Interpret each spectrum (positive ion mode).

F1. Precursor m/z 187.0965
strong (>30%): 146.0599 141.0909 [C8H13O2+] 123.0803 [C8H11O+] 81.0698 [C6H9+] 126.0912 169.0858 [C9H13O3+]
medium (5-30%): 127.0752 [C7H11O2+] 99.0804 [C6H11O+] 151.0753 [C9H11O2+] 95.0854 [C7H11+] 153.0307 109.0647 [C7H9O+] 144.0806 187.0969 [C9H15O4+ (precursor)] 88.0215 154.0578 144.0253 118.0651 123.1165 67.0543 [C5H7+] 113.0233 [C5H5O3+] 97.0648 [C6H9O+] 71.0490 [C4H7O+] 127.0387 [C6H7O3+] 83.0854 [C6H11+] 105.0698 [C8H9+] 98.0965 85.0647 [C5H9O+] 99.0440 [C5H7O2+] 79.0542 [C6H7+] 170.0605
weak (<5%): 126.0629 125.0596 [C7H9O2+] 85.0282 [C4H5O2+] 107.0853 [C8H11+] 133.1013
ID: Likely formula C9H14O4 ([M+H]+, ion C9H15O4+). (p = 0.86). Observed at 46 s.

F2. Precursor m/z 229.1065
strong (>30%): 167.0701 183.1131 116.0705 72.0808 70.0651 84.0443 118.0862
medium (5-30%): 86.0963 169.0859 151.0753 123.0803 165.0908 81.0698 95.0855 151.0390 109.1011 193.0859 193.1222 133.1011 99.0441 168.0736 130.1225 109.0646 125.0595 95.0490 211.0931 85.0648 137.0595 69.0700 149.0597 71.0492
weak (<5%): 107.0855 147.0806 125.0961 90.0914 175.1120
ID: Mass differences fit C2H4O2 to 169.0859, CH2O2 + H2O to 165.0908. Small ions: 169.0859 C9H13O3+, 151.0753 C9H11O2+, 125.0595 C7H9O2+, 123.0803 C8H11O+, 118.0862 C5H12NO2+, 109.1011 C8H13+, 109.0646 C7H9O+, 99.0441 C5H7O2+, 95.0855 C7H11+, 95.0490 C6H7O+, 86.0963 C5H12N+, 85.0648 C5H9O+, 84.0443 C4H6NO+, 81.0698 C6H9+, 72.0808 C4H10N+, 71.0492 C4H7O+, 70.0651 C4H8N+, 69.0700 C5H9+. Commonly read as 86.0963 (leucine or isoleucine immonium), 84.0443 (glutamate or glutamine fragment), 70.0651 (proline immonium), though other structures fit. No confident formula. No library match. Observed at 46 s.

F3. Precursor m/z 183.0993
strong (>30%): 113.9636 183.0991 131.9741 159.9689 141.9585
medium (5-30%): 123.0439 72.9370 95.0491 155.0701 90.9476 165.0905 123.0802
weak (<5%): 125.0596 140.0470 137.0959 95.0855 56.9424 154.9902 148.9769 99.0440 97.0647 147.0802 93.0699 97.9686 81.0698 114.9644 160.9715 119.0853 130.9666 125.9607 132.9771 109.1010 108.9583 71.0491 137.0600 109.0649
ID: Ion formula probably C6H11N6O+. This scan alone may not settle the call. Some main peaks are unassigned, so the spectrum may be mixed. Observed at 47 s.

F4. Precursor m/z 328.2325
strong (>30%): 89.0596 [C4H9O2+] 283.1750 [C12H27O7+] 133.0858 [C6H13O3+]
medium (5-30%): 264.8715 282.8828 177.1123 [C8H17O4+] 226.8932 125.0958 [C8H13O+] 304.9010 309.1668 205.0384 284.1783 187.0276 208.8833
weak (<5%): 241.0752 109.0645 [C7H9O+] 90.0626 239.1473 69.0697 [C5H9+] 159.0812 [C11H11O+] 87.0437 287.0508 236.8777 254.8873 107.0851 255.1169 191.1061 97.0652 287.0813 81.0697 165.0895 149.0601 167.0698 89.9218 259.0840 167.0340
ID: Ion formula probably C14H34NO7+. (p = 0.71). Observed at 48 s.
Possible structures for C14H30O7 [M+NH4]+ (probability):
- CCOCCOCCOCCOCCOCCOCCO, p=28%
- CCC(O)COCCOCCOCCOCCOCCO, p=7%
- none of these, p=65%

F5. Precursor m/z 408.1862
strong (>30%): 167.0701 [C9H11O3+]
medium (5-30%): 211.0962 [C11H15O4+] 229.1066 [C11H17O5+]
weak (<5%): 168.0725 151.0397 70.0651 193.0861 303.0866 90.9767 308.8586 300.0534 180.0873 84.0440 241.8974 103.0612 295.0541 131.0724
ID: [M+NH4]+ of C17H26O10; a weak lead is COc1cc(CC(O)CO)cc(OC)c1OC1OC(CO)C(O)C(O)C1O or something close to it. (p = 0.51). Observed at 48 s.
Possible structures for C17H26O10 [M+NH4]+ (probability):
- COc1cc(CC(O)CO)cc(OC)c1OC1OC(CO)C(O)C(O)C1O, p=51%
- Todatriol glucoside, COc1cc(CC(O)COC2OC(CO)C(O)C(O)C2O)cc(O)c1OC, p=10%
- COc1cc(CC(O)COC2OC(CO)C(O)C(O)C2O)cc(OC)c1O, p=6%
- none of these, p=33%

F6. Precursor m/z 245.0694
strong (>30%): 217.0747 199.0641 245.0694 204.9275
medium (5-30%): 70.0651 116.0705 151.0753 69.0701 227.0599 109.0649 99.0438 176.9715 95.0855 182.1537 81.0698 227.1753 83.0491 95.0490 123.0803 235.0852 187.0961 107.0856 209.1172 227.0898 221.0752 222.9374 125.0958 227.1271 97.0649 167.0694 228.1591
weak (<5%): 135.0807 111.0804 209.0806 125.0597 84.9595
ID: Reads as metal adduct ion. This scan alone may not settle the call. (p = 0.83). Observed at 49 s.

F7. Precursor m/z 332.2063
strong (>30%): 149.0596 [C9H9O2+]
medium (5-30%): 167.0701 [C9H11O3+] 137.0597 [C8H9O2+] 105.0334 [C7H5O+] 150.0632
weak (<5%): 308.8998 113.0597 288.0984 86.0965 72.0808 70.0653 309.9006
ID: Likely formula C16H26O6 ([M+NH4]+, ion C16H30NO6+). This scan alone may not settle the call. (p = 0.71). Observed at 50 s.

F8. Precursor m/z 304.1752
strong (>30%): 113.0596 [C6H9O2+] 137.0597 [C8H9O2+]
medium (5-30%): 138.0632
weak (<5%): 114.0629 69.0335 151.0388 245.0698 217.0747 143.1063 253.8809 90.9766 167.0701 107.0493 152.0426
ID: Likely C=C(C)C(=O)OCCOCCOCCOC(=O)C(=C)C (C14H22O6, [M+NH4]+). (p = 0.76). Observed at 52 s.
Possible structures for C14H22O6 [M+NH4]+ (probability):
- C=C(C)C(=O)OCCOCCOCCOC(=O)C(=C)C, p=76%
- none of these, p=24%

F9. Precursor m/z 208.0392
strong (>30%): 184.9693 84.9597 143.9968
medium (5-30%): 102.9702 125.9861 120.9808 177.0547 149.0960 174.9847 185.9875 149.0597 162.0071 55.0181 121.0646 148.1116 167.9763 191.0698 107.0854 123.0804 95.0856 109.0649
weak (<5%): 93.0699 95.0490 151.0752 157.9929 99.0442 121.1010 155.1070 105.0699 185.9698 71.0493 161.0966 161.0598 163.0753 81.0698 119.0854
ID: Small ions: 55.0181 C3H3O+. No confident formula. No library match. Observed at 53 s.

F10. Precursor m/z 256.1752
strong (>30%): 197.1032 89.0596 [C4H9O2+] 239.1486 [C10H23O6+] 215.0363 133.0860 [C6H13O3+] 140.0682
medium (5-30%): 111.0803 [C7H11O+] 95.0491 [C6H7O+] 125.0963 [C8H13O+] 99.0440 [C5H7O2+] 69.0700 [C5H9+] 109.0646 [C7H9O+] 81.0697 [C6H9+] 95.0856 [C7H11+] 177.1121 [C8H17O4+] 239.1272 57.0702 [C4H9+] 97.0647 [C6H9O+] 237.1101 109.1012 [C8H13+] 137.0596 [C8H9O2+] 169.0310 121.1014 [C9H13+] 111.0439 [C6H7O2+] 55.0546 [C4H7+] 179.1064 123.0805 [C8H11O+] 71.0491 [C4H7O+] 83.0490 [C5H7O+] 83.0856 [C6H11+] 107.0857 [C8H11+] 233.0464 130.1595 67.0543 [C5H7+]
weak (<5%): 239.0915 72.9372
ID: Composition C10H26NO6+; not identified further. (p = 1.00). Observed at 54 s.

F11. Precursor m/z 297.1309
strong (>30%): 297.1301 [C13H22NaO6+ (precursor)] 177.0885 [C9H14NaO2+]
medium (5-30%): 237.1211
weak (<5%): 87.0440 [C4H7O2+] 279.1204 [C13H20NaO5+] 103.0389 [C4H7O3+] 256.2629 178.0916 81.0697 89.0594 164.0926 95.0852 107.0489 250.9371 229.0137 239.0884 109.0646 215.0367 256.0391 267.1201 125.0958 59.0494 99.0438 107.0858 123.0809 111.0803 133.0856 139.0749 279.2317 133.0647 164.0446 123.0432 274.9103 83.0854 121.1010 257.0437
ID: Ion formula probably C13H22NaO6+. Another ion of the same compound would help confirm this. (p = 0.57). Observed at 54 s.

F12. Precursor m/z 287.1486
strong (>30%): 113.0596 [C6H9O2+] 245.0695
medium (5-30%): 217.0746 199.0641 182.1541 246.0729 69.0337 [C4H5O+] 62.9997 227.0591 98.9841 160.9762
weak (<5%): 124.9997 70.0651 287.1454 [C14H23O6+ (precursor)] 224.9657 60.0558 218.0780 263.0797 235.0837 72.0807 114.0630 184.1695 185.0799 64.9967 200.0679 130.0975 162.9736 254.0895 228.1593 222.9686 125.0959 114.1026 99.0439 270.1810 241.0730
ID: Likely C=C(C)C(=O)OCCOCCOCCOC(=O)C(=C)C (C14H22O6, [M+H]+). (p = 0.74). Observed at 55 s.
Possible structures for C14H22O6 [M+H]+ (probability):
- C=C(C)C(=O)OCCOCCOCCOC(=O)C(=C)C, p=74%
- none of these, p=26%

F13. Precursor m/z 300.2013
strong (>30%): 89.0596 [C4H9O2+] 283.1752 [C12H27O7+] 133.0858 [C6H13O3+] 268.0702 259.0661 185.0807
medium (5-30%): 259.0252 177.1121 281.1362 85.0285 [C4H5O2+] 69.0336 [C4H5O+] 57.0337 [C3H5O+] 153.0545 [C8H9O3+] 98.9753 97.0284 [C5H5O2+] 87.0439 [C4H7O2+] 241.0154 283.0562 202.0493 211.0546 223.0543 99.0438 [C5H7O2+] 143.1062 [C8H15O2+] 116.9859 239.1492 [C10H23O6+] 239.1248 81.0697 [C6H9+] 181.0487 231.0306 195.0651 158.9965 125.0958 [C8H13O+] 177.0065 170.0567 219.0176 73.0284 [C3H5O2+]
ID: [M+NH4]+ of C12H26O7; best candidate, uncertain: Hexaethylene glycol, OCCOCCOCCOCCOCCOCCO. (p = 0.64). Observed at 55 s.
Possible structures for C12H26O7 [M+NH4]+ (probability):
- Hexaethylene glycol, OCCOCCOCCOCCOCCOCCO, p=64%
- none of these, p=36%

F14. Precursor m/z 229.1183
strong (>30%): 183.1133 [C9H15N2O2+] 116.0706 [C5H10NO2+] 72.0808 [C4H10N+] 118.0862 [C5H12NO2+] 84.0444 [C4H6NO+] 86.0964 [C5H12N+]
medium (5-30%): 165.0909 123.0803 [C8H11O+] 151.0390 [C8H7O3+] 130.1226 [C7H16NO+] 167.0699 [C9H11O3+] 95.0853 [C7H11+] 193.1224 81.0699 [C6H9+] 151.0748 [C9H11O2+] 109.1012 [C8H13+] 169.0857 [C9H13O3+] 99.0439 [C5H7O2+] 193.0855 90.0914 [C4H12NO+] 109.0648 [C7H9O+] 133.1012 229.1202 [C10H17N2O4+ (precursor)] 175.1119 85.0648 [C5H9O+] 107.0857 [C8H11+] 71.0493 [C4H7O+] 93.0699 [C7H9+] 125.0597 [C7H9O2+] 70.0652 [C4H8N+] 138.0914 [C8H12NO+] 95.0491 [C6H7O+] 167.1068 55.0546 [C4H7+] 97.0648 [C6H9O+] 147.0803
ID: Likely formula C10H16N2O4 ([M+H]+, ion C10H17N2O4+). Likely class: Carboxylic acids and derivatives. This scan alone may not settle the call. (p = 0.88). Observed at 57 s.

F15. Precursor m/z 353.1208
strong (>30%): 353.1205 [C15H22NaO8+ (precursor)]
medium (5-30%): 143.1067 [C8H15O2+] 215.0366
weak (<5%): 143.1170 288.9274 185.0427 [C6H10NaO5+] 313.0034 312.8877 72.0807 169.0860 [C9H13O3+] 158.0951 95.0489 [C6H7O+] 175.0572 [C5H12NaO5+] 99.0442 [C5H7O2+] 59.0495 [C3H7O+] 125.0967 [C8H13O+] 165.0539 [C9H9O3+] 255.7304
ID: Ion formula probably C15H22NaO8+. This scan alone may not settle the call. (p = 0.72). Observed at 57 s.

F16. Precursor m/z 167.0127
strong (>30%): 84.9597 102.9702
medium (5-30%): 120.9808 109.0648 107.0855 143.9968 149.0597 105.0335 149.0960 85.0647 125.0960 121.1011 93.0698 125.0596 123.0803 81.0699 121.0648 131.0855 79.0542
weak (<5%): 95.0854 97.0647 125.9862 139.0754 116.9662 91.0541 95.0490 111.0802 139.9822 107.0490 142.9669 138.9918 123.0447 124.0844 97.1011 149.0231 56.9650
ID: Reads as calcium adduct ion (CaC5H7N2O2+). (p = 0.54). Observed at 57 s.

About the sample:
Source given for the study: built environment
Acquired on: Q Exactive
Study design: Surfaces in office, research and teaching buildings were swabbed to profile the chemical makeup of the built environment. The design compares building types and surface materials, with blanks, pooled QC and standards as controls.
Sample: surface location: water_fountain; setting: office building; method: C18 positive ESI Q Exactive Plus; material: metal surface swab; extract: 50% ethanol
Study: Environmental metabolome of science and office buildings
Keywords: built environment
MassIVE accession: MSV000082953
